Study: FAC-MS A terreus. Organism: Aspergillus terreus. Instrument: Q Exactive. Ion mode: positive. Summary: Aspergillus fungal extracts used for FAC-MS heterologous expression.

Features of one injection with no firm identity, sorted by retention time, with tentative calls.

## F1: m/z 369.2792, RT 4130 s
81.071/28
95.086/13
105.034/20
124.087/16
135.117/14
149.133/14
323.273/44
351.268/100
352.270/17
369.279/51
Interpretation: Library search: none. No confident formula. Low-mass fragments fit 149.133 C11H17+, 135.117 C10H15+, 124.087 C6H10N3+, 95.086 C7H11+.

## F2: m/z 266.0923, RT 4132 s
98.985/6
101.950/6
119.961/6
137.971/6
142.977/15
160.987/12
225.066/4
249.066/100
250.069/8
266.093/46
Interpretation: Likely metal adduct ion.

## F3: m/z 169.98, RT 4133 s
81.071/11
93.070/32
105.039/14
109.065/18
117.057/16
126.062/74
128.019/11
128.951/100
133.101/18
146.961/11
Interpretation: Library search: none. No confident formula.

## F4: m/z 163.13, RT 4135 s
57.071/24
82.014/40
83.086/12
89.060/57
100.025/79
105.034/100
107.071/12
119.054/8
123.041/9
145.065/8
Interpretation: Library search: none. No confident formula.

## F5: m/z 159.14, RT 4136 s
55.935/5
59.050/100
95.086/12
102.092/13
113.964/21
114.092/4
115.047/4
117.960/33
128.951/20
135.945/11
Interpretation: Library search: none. No confident formula.

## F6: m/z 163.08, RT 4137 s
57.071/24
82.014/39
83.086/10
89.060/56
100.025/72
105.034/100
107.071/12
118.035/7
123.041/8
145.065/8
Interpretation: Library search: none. No confident formula. Low-mass fragments fit 89.060 C4H9O2+, 83.086 C6H11+. Possible markers: 89.060 (polyethylene glycol unit).

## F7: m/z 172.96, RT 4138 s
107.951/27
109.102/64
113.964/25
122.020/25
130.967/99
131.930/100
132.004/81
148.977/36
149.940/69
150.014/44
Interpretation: Likely inorganic or metal-containing ion.

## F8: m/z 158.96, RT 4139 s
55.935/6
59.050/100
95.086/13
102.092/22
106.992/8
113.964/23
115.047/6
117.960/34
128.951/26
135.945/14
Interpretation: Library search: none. No confident formula.

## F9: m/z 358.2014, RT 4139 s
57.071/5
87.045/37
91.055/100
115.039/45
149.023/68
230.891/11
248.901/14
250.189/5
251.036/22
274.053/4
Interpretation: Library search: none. No confident formula. Low-mass fragments fit 115.039 C5H7O3+, 91.055 C7H7+, 87.045 C4H7O2+. Possible markers: 91.055 (benzyl or tropylium).

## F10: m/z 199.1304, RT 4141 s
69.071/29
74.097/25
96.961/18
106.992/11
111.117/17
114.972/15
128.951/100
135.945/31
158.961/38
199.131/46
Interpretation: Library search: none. No confident formula.

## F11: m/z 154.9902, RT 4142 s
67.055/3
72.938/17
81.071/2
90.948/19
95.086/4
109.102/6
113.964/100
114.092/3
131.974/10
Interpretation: Likely inorganic or metal-containing ion.

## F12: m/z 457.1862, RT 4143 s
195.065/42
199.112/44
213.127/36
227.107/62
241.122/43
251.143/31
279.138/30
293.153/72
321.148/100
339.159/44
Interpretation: Likely calcium adduct ion: CaC16H35NO11+.

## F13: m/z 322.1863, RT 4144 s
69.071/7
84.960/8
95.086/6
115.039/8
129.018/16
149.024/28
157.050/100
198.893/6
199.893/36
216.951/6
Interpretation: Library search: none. No confident formula. Low-mass fragments fit 115.039 C5H7O3+, 95.086 C7H11+.

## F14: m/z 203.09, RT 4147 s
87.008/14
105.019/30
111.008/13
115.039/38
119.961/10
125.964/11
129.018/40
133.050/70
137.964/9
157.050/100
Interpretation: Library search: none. No confident formula. Low-mass fragments fit 157.050 C7H9O4+, 133.050 C5H9O4+, 129.018 C5H5O4+, 115.039 C5H7O3+, 105.019 C3H5O4+.

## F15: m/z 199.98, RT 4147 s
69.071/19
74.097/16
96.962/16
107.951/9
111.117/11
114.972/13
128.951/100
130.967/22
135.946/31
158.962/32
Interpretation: Likely inorganic or metal-containing ion.
